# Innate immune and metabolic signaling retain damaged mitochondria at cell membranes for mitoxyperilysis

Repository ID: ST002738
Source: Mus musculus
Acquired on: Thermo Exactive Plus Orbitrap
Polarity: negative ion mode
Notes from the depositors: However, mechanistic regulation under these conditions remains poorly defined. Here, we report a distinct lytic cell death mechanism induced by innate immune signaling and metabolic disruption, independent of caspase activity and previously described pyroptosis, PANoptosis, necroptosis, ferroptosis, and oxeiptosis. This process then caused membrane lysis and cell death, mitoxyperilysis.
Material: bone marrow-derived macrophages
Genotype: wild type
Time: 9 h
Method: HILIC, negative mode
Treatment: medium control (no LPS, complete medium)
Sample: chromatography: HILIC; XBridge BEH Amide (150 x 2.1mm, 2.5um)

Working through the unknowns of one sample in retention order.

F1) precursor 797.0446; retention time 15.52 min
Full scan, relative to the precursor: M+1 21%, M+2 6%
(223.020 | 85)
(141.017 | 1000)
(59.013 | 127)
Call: Probably not a sample metabolite as such: salt cluster ion, C20H30O20Na9-. (p = 0.82)

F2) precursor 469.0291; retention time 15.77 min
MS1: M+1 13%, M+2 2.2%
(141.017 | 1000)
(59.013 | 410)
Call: Probably not a sample metabolite as such: salt cluster ion, C12H18O12Na5-. (p = 0.92)

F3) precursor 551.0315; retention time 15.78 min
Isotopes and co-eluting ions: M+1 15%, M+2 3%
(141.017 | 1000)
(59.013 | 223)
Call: Probably not a sample metabolite as such: salt cluster ion, C14H21O14Na6-. (p = 0.94)

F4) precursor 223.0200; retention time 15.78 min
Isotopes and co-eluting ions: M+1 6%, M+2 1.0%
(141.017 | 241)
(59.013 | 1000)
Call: Probably not a sample metabolite as such: salt cluster ion, C6H9O6Na2-. (p = 0.97)

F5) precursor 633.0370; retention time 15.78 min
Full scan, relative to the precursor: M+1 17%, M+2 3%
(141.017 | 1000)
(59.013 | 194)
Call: Probably not a sample metabolite as such: salt cluster ion, C16H24O16Na7-. (p = 0.83)

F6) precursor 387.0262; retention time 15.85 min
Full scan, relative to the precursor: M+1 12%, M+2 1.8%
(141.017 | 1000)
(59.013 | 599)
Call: Probably not a sample metabolite as such: salt cluster ion, C10H15O10Na4-. (p = 0.95)

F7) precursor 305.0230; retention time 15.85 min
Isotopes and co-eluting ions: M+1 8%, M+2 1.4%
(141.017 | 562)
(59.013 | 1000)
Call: Probably not a sample metabolite as such: salt cluster ion, C8H12O8Na3-. (p = 0.97)

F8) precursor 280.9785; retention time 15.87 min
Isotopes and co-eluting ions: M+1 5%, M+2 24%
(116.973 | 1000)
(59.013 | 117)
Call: Probably not a sample metabolite as such: salt cluster ion, C6H9O6ClNa3-. (p = 0.95)

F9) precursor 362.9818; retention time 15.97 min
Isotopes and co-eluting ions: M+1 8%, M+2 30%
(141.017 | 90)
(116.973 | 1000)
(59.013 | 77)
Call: Probably not a sample metabolite as such: salt cluster ion, C8H12O8ClNa4-. (p = 0.97)

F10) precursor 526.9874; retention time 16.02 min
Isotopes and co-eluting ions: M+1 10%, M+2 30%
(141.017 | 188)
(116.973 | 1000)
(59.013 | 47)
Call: Likely inorganic or metal-containing ion. (p = 0.80)

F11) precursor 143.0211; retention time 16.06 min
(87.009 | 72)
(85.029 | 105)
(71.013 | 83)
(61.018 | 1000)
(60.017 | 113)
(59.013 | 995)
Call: Best ion formula, uncertain: C3H3N4O3-. (p = 0.58) The spectrum may be mixed.

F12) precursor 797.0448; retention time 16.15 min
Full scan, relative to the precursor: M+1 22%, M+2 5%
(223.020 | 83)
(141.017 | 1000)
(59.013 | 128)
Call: Probably not a sample metabolite as such: salt cluster ion, C20H30O20Na9-. (p = 0.82)

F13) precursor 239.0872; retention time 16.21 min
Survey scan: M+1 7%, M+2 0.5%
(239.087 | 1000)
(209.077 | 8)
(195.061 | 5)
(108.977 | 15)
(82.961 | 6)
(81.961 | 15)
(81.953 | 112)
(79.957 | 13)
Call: Likely inorganic or metal-containing ion. (p = 0.80)

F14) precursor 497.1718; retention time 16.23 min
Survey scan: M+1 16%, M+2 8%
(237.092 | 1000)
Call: Best ion formula, uncertain: C16H34N4NaO8S2-. Another ion of the same compound would help confirm this. (p = 0.82)

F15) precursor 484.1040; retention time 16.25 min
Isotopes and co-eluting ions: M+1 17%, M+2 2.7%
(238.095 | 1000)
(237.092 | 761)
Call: No formula scored well. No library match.

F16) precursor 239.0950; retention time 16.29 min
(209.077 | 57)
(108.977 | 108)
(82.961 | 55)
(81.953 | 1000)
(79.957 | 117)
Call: Likely inorganic or metal-containing ion. (p = 0.80) The spectrum may be mixed.

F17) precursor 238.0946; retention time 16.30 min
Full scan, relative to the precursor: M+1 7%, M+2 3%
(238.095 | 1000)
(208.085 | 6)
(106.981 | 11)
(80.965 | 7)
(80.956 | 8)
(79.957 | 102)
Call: [M-H]- of C8H18N2O4S, probably 4-(2-Hydroxyethyl)-1-piperazineethanesulfonic acid, O=S(=O)(O)CCN1CCN(CCO)CC1. What was isolated is the M+1 isotope of that ion. (p = 0.76)

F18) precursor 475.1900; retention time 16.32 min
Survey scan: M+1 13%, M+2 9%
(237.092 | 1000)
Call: Best ion formula, uncertain: C16H35N4O8S2-. (p = 0.84)

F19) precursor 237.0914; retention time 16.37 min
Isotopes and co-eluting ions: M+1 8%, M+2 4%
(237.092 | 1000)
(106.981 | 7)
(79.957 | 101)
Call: Best structure, with high confidence: 4-(2-Hydroxyethyl)-1-piperazineethanesulfonic acid, O=S(=O)(O)CCN1CCN(CCO)CC1 (C8H18N2O4S, [M-H]-). Class: Diazinanes. (p = 0.94).
Peak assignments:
237.092 = C8H17N2O4S- (precursor)
106.981 = C2H3O3S-
Candidates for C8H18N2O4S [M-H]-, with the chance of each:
4-(2-Hydroxyethyl)-1-piperazineethanesulfonic acid, O=S(=O)(O)CCN1CCN(CCO)CC1 0.94
other 0.06

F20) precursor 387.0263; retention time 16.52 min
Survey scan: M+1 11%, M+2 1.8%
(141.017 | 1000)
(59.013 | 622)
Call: Probably not a sample metabolite as such: salt cluster ion, C10H15O10Na4-. (p = 0.95)

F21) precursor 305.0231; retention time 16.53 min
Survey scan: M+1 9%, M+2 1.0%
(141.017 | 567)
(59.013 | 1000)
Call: Probably not a sample metabolite as such: salt cluster ion, C8H12O8Na3-. (p = 0.97)

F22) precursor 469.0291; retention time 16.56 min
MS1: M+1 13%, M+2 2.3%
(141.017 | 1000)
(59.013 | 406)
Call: Probably not a sample metabolite as such: salt cluster ion, C12H18O12Na5-. (p = 0.92)

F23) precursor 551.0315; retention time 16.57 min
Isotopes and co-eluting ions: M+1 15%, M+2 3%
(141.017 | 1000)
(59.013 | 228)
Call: Probably not a sample metabolite as such: salt cluster ion, C14H21O14Na6-. (p = 0.94)

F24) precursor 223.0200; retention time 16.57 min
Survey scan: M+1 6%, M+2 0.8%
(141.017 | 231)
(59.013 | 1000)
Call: Probably not a sample metabolite as such: salt cluster ion, C6H9O6Na2-. (p = 0.97)

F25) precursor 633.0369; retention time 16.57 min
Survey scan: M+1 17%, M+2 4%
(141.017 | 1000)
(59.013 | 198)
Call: Probably not a sample metabolite as such: salt cluster ion, C16H24O16Na7-. (p = 0.83)
